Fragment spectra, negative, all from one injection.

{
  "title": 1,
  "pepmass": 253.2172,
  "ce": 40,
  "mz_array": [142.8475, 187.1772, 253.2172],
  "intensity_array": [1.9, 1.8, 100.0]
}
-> Best ion formula, uncertain: C16H29O2-. A better scan would help confirm this. tR 5.8 min.

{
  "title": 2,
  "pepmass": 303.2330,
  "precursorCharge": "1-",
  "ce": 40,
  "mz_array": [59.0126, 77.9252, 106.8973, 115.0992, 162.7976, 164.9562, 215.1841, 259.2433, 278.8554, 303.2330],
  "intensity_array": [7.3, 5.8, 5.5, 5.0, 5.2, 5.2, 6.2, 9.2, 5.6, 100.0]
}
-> Best ion formula, uncertain: C20H31O2-. Possibly formed in the source. tR 5.8 min.

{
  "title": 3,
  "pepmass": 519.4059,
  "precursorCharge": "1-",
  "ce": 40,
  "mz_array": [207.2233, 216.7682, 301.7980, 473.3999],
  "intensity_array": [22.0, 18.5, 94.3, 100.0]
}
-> The ion is C32H55O5-. Some main peaks are unassigned, so the spectrum may be mixed. tR 5.8 min.

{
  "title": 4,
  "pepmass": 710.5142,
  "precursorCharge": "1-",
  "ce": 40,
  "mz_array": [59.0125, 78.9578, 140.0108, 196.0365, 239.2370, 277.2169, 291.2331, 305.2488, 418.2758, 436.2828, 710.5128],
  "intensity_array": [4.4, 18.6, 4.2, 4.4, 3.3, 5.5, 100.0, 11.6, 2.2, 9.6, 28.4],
  "assignment": ["", "", "C2H7NO4P-", "", "", "C18H29O2-", "C19H31O2-", "C20H33O2-", "", "C21H43NO6P-", "C40H73NO7P- precursor"]
}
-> Best ion formula, uncertain: C40H73NO7P-. tR 5.9 min.

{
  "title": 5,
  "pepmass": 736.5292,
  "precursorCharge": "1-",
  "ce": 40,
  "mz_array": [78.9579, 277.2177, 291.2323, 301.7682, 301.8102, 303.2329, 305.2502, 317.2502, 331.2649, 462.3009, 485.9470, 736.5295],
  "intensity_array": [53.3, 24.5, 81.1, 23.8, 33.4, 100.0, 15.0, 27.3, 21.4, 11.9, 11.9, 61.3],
  "assignment": ["", "C18H29O2-", "C19H31O2-", "", "", "C20H31O2-", "", "", "", "", "", "C42H75NO7P- precursor"]
}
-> Best ion formula, uncertain: C42H75NO7P-. tR 5.9 min.

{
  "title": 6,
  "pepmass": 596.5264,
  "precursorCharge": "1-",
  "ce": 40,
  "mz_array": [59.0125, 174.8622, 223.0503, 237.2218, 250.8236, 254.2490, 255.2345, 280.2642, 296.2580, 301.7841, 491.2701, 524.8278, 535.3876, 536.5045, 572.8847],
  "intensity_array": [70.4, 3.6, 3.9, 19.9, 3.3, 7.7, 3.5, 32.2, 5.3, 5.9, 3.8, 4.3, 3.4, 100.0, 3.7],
  "assignment": ["", "", "", "C16H29O-", "", "C16H32NO-", "", "C18H34NO-", "", "", "", "", "", "C34H66NO3- (loss of C2H4O2)", ""]
}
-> Best ion formula, uncertain: C36H70NO5-. Class: Sphingolipids. This ion alone may not settle the call. tR 5.9 min.

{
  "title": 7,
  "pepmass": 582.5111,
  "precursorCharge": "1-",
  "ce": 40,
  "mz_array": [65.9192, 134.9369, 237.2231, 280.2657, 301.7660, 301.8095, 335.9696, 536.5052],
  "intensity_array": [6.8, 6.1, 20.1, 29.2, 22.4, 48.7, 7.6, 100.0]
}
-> The ion is C35H68NO5-. A better scan would help confirm this. tR 5.9 min.

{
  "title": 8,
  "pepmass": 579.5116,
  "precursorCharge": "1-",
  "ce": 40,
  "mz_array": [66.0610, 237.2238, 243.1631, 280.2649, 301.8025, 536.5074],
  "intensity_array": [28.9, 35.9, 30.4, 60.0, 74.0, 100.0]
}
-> Best ion formula, uncertain: C35H67N2O4-. A better scan would help confirm this. tR 5.9 min.

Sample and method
Source: Homo sapiens; Rickettsia parkeri
Mass spectrometer: Thermo Q Exactive HF hybrid Orbitrap
Run details: treatment: Rickettsia parkeri infection; strain: A549; material: A549 cells; time: 4 days
Project: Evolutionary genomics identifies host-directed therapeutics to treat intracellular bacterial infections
